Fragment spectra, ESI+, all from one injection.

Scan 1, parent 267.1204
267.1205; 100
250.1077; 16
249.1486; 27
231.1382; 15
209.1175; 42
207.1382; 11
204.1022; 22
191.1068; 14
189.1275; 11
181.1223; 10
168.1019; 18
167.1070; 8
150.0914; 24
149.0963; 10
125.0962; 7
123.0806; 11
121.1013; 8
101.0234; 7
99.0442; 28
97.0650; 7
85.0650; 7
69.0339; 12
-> C12H20NaO5+; most likely C12H20O5 as [M+Na]+. No structure assigned. Confidence 0.83. It comes off at 2.4 min.
Peaks: 267.1205 C12H20NaO5+ (precursor); 209.1175 C12H17O3+; 191.1068 C12H15O2+; 181.1223 C11H17O2+; 167.1070 C10H15O2+; 149.0963 C10H13O+; 125.0962 C8H13O+; 123.0806 C8H11O+; 121.1013 C9H13+; 101.0234 C4H5O3+; 99.0442 C5H7O2+; 97.0650 C6H9O+; 85.0650 C5H9O+; 69.0339 C4H5O+

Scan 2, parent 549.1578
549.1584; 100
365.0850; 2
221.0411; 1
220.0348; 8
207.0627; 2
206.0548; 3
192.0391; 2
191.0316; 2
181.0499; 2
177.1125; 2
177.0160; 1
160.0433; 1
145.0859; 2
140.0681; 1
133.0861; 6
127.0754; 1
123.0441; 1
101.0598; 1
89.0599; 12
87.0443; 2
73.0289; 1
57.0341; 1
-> [M+Na]+ of C24H30O13; a weak lead is COc1cc(C(=O)OCC2OC(Oc3cc(OC)c(OC)c(OC)c3)C(O)C(O)C2O)cc(OC)c1O or something close to it. Confidence 0.52. It comes off at 2.4 min.
Peaks: 549.1584 C24H30NaO13+ (precursor); 220.0348 C9H9NaO5+•; 207.0627 C9H12NaO4+; 206.0548 C9H11NaO4+•; 192.0391 C8H9NaO4+•; 191.0316 C8H8NaO4+; 181.0499 C9H9O4+; 177.1125 C8H17O4+; 177.0160 C7H6NaO4+; 145.0859 C7H13O3+; 133.0861 C6H13O3+; 127.0754 C7H11O2+; 123.0441 C7H7O2+; 101.0598 C5H9O2+; 89.0599 C4H9O2+; 87.0443 C4H7O2+; 73.0289 C3H5O2+; 57.0341 C3H5O+

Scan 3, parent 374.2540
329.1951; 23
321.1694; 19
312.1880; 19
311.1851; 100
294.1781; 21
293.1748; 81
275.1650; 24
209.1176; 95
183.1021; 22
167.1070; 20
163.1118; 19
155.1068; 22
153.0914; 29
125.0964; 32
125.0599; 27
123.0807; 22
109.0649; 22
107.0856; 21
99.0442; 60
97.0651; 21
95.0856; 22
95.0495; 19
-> C19H36NO6+; most likely C19H32O6 as [M+NH4]+. No structure assigned. Confidence 0.85. It comes off at 2.4 min.
Peaks: 329.1951 C17H29O6+; 311.1851 C17H27O5+; 293.1748 C17H25O4+; 275.1650 C17H23O3+; 183.1021 C10H15O3+; 167.1070 C10H15O2+; 163.1118 C11H15O+; 155.1068 C9H15O2+; 153.0914 C9H13O2+; 125.0964 C8H13O+; 125.0599 C7H9O2+; 123.0807 C8H11O+; 109.0649 C7H9O+; 107.0856 C8H11+; 99.0442 C5H7O2+; 97.0651 C6H9O+; 95.0856 C7H11+; 95.0495 C6H7O+

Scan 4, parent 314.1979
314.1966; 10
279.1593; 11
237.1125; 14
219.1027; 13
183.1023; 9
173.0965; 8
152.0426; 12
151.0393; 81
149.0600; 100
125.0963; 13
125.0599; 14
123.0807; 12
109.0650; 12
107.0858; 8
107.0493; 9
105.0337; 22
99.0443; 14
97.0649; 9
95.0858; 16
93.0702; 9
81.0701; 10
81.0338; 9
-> Best ion formula, uncertain: C16H28NO5+. Confidence 0.73. It comes off at 2.4 min.
Peaks: 314.1966 C16H28NO5+ (precursor); 279.1593 C16H23O4+; 237.1125 C13H17O4+; 219.1027 C13H15O3+; 183.1023 C10H15O3+; 151.0393 C8H7O3+; 149.0600 C9H9O2+; 125.0963 C8H13O+; 125.0599 C7H9O2+; 123.0807 C8H11O+; 109.0650 C7H9O+; 107.0858 C8H11+; 107.0493 C7H7O+; 105.0337 C7H5O+; 99.0443 C5H7O2+; 97.0649 C6H9O+; 95.0858 C7H11+; 93.0702 C7H9+; 81.0701 C6H9+; 81.0338 C5H5O+

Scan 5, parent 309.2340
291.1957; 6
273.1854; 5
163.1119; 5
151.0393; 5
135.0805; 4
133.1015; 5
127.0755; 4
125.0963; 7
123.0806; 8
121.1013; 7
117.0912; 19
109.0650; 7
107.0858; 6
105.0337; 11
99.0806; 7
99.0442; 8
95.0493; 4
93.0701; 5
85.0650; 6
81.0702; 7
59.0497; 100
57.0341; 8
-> Low-mass fragments fit 121.1013 C9H13+, 107.0858 C8H11+, 93.0701 C7H9+, 81.0702 C6H9+, 59.0497 C3H7O+, 57.0341 C3H5O+. It comes off at 2.4 min.

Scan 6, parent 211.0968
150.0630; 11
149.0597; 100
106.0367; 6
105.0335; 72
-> [M+H]+ of C11H14O4; a weak lead is 2-(2-Hydroxyethoxy)ethyl benzoate, O=C(OCCOCCO)c1ccccc1 or something close to it. Confidence 0.52. It comes off at 2.4 min.
Peaks: 149.0597 C9H9O2+; 105.0335 C7H5O+
Chance of each structure for C11H14O4 [M+H]+: 2-(2-Hydroxyethoxy)ethyl benzoate, O=C(OCCOCCO)c1ccccc1 (44%); other (56%)

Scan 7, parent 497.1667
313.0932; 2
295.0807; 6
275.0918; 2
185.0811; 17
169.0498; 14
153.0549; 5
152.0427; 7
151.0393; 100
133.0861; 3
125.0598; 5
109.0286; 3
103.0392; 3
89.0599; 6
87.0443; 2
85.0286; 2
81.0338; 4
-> [M+H]+ of C23H28O12; a weak lead is COc1cc(C(=O)OCC2OC(Oc3cc(OC)c(OC)c(OC)c3)C(O)C(O)C2O)ccc1O or something close to it. Class: Tannins. Confidence 0.53. It comes off at 2.4 min.
Peaks: 295.0807 C14H15O7+; 185.0811 C9H13O4+; 169.0498 C8H9O4+; 153.0549 C8H9O3+; 151.0393 C8H7O3+; 125.0598 C7H9O2+; 89.0599 C4H9O2+
Chance of each structure for C23H28O12 [M+H]+: COc1cc(C(=O)OCC2OC(Oc3cc(OC)c(OC)c(OC)c3)C(O)C(O)C2O)ccc1O (53%); other (47%)

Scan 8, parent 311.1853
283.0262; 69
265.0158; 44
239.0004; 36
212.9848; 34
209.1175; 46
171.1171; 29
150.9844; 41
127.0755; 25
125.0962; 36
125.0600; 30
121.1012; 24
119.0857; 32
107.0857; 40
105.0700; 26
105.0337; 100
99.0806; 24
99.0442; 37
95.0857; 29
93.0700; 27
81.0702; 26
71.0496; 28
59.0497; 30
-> C17H27O5+; most likely C17H26O5 as [M+H]+. No structure assigned. This scan alone may not settle the call. Confidence 0.73. It comes off at 2.4 min.
Peaks: 209.1175 C12H17O3+; 171.1171 C13H15+; 127.0755 C7H11O2+; 125.0962 C8H13O+; 125.0600 C7H9O2+; 121.1012 C9H13+; 119.0857 C9H11+; 107.0857 C8H11+; 105.0700 C8H9+; 105.0337 C7H5O+; 99.0806 C6H11O+; 99.0442 C5H7O2+; 95.0857 C7H11+; 93.0700 C7H9+; 81.0702 C6H9+; 71.0496 C4H7O+; 59.0497 C3H7O+

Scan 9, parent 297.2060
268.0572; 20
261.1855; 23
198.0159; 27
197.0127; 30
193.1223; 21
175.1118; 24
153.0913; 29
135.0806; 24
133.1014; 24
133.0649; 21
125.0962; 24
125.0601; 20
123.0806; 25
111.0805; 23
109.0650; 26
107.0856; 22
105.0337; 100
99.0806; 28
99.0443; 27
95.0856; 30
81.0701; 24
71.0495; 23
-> C17H29O4+; most likely C17H28O4 as [M+H]+. No structure assigned. Confidence 0.77. It comes off at 2.4 min.
Peaks: 261.1855 C17H25O2+; 193.1223 C12H17O2+; 153.0913 C9H13O2+; 135.0806 C9H11O+; 133.1014 C10H13+; 133.0649 C9H9O+; 125.0962 C8H13O+; 125.0601 C7H9O2+; 123.0806 C8H11O+; 111.0805 C7H11O+; 109.0650 C7H9O+; 107.0856 C8H11+; 105.0337 C7H5O+; 99.0806 C6H11O+; 99.0443 C5H7O2+; 95.0856 C7H11+; 81.0701 C6H9+; 71.0495 C4H7O+

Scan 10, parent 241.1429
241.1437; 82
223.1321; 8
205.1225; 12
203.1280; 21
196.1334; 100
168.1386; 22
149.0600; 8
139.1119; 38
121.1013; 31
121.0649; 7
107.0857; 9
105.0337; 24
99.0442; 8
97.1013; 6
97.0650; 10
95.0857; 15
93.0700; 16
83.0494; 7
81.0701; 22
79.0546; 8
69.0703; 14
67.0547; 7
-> The ion is C13H21O4+. This scan alone may not settle the call. Confidence 0.96. It comes off at 2.4 min.
Peaks: 241.1437 C13H21O4+ (precursor); 223.1321 C13H19O3+; 205.1225 C13H17O2+; 203.1280 C10H19O4+; 139.1119 C9H15O+; 121.1013 C9H13+; 121.0649 C8H9O+; 107.0857 C8H11+; 105.0337 C7H5O+; 99.0442 C5H7O2+; 97.1013 C7H13+; 97.0650 C6H9O+; 95.0857 C7H11+; 93.0700 C7H9+; 83.0494 C5H7O+; 81.0701 C6H9+; 79.0546 C6H7+; 69.0703 C5H9+; 67.0547 C5H7+
Chance of each structure for C13H20O4 [M+H]+: tridecane-2,5,8,11-tetrone, CCC(=O)CCC(=O)CCC(=O)CCC(C)=O (9%); tridecane-2,5,8,12-tetrone, CC(=O)CCCC(=O)CCC(=O)CCC(C)=O (5%); tridecane-2,5,9,12-tetrone, CC(=O)CCC(=O)CCCC(=O)CCC(C)=O (5%); other (81%)

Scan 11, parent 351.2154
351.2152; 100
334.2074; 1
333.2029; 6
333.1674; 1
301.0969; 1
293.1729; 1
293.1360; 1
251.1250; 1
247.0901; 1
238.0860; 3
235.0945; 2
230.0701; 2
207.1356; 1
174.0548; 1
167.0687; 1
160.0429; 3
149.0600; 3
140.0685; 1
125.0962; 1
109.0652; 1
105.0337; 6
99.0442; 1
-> Best ion formula, uncertain: C18H32NaO5+. Confidence 0.56. It comes off at 2.5 min.
Peaks: 351.2152 C18H32NaO5+ (precursor); 333.2029 C18H30NaO4+; 293.1729 C15H26NaO4+; 293.1360 C14H22NaO5+; 251.1250 C12H20NaO4+; 235.0945 C11H16NaO4+; 207.1356 C11H20NaO2+; 167.0687 C7H12NaO3+; 149.0600 C9H9O2+; 125.0962 C8H13O+; 109.0652 C7H9O+; 105.0337 C7H5O+; 99.0442 C5H7O2+

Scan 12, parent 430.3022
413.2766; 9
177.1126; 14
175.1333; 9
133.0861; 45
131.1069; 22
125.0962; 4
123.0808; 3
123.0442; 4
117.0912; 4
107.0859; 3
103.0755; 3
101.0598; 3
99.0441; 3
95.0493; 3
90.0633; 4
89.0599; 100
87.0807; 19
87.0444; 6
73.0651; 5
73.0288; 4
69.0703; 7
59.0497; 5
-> Tentatively CCCOCCOCCOCCOCCOCCOCCOCCOCCO (C19H40O9, [M+NH4]+). Class: Organooxygen compounds. Confidence 0.52. It comes off at 2.5 min.
Peaks: 413.2766 C19H41O9+; 177.1126 C8H17O4+; 175.1333 C9H19O3+; 133.0861 C6H13O3+; 131.1069 C7H15O2+; 123.0442 C7H7O2+; 89.0599 C4H9O2+; 87.0807 C5H11O+; 87.0444 C4H7O2+; 73.0651 C4H9O+; 73.0288 C3H5O2+; 69.0703 C5H9+; 59.0497 C3H7O+
Chance of each structure for C19H40O9 [M+NH4]+: CCCOCCOCCOCCOCCOCCOCCOCCOCCO (52%); CC(C)OCCOCCOCCOCCOCCOCCOCCOCCO (7%); other (41%)

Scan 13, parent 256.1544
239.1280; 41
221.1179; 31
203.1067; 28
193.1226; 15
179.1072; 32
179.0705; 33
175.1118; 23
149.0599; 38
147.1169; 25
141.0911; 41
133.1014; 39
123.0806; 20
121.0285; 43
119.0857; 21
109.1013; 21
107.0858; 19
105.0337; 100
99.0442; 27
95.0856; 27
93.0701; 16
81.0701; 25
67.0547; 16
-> C13H22NO4+; most likely C13H18O4 as [M+NH4]+. No structure assigned. Confidence 0.87. It comes off at 2.5 min.
Peaks: 239.1280 C13H19O4+; 221.1179 C13H17O3+; 203.1067 C13H15O2+; 193.1226 C12H17O2+; 179.1072 C11H15O2+; 179.0705 C10H11O3+; 175.1118 C12H15O+; 147.1169 C11H15+; 141.0911 C8H13O2+; 133.1014 C10H13+; 123.0806 C8H11O+; 121.0285 C7H5O2+; 119.0857 C9H11+; 109.1013 C8H13+; 107.0858 C8H11+; 105.0337 C7H5O+; 99.0442 C5H7O2+; 95.0856 C7H11+; 93.0701 C7H9+; 81.0701 C6H9+; 67.0547 C5H7+

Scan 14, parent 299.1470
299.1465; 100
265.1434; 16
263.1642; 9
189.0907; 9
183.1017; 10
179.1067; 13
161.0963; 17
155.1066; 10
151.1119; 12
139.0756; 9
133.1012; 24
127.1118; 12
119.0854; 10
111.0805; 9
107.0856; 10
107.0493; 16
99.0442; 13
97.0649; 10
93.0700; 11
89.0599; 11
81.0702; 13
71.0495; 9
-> Low-mass fragments fit 133.1012 C10H13+, 119.0854 C9H11+, 107.0856 C8H11+, 93.0700 C7H9+, 89.0599 C4H9O2+, 81.0702 C6H9+, 71.0495 C4H7O+. It comes off at 2.5 min.

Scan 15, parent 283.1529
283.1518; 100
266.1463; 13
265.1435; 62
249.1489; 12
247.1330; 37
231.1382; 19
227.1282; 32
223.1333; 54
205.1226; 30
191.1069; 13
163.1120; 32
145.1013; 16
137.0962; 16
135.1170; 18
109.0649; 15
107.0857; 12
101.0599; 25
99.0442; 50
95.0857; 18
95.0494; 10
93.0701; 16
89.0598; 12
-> Precursor loses H2O to 265.1435, 2 H2O to 247.1330. Ranked ion formulas (unconfirmed): C15H23O5+ (96% of fragment height). Assuming C15H23O5+: assigned ions: 265.1435 C15H21O4+, 247.1330 C15H19O3+, 227.1282 C12H19O4+, 223.1333 C13H19O3+, 205.1226 C13H17O2+, 191.1069 C12H15O2+, 163.1120 C11H15O+, 145.1013 C11H13+, 137.0962 C9H13O+, 135.1170 C10H15+, 109.0649 C7H9O+, 107.0857 C8H11+, 101.0599 C5H9O2+, 99.0442 C5H7O2+, 95.0857 C7H11+, 95.0494 C6H7O+, 93.0701 C7H9+, 89.0598 C4H9O2+. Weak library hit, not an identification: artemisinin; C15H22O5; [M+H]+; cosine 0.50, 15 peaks. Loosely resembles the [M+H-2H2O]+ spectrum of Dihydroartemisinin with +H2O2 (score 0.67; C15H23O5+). It comes off at 2.5 min.

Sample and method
Organism or sample type: Homo sapiens
MS platform: Q Exactive
Run details: extract: ethanol-water (9:1); method: C18 reverse phase, positive ESI, Q Exactive; material: feces; time: day 1
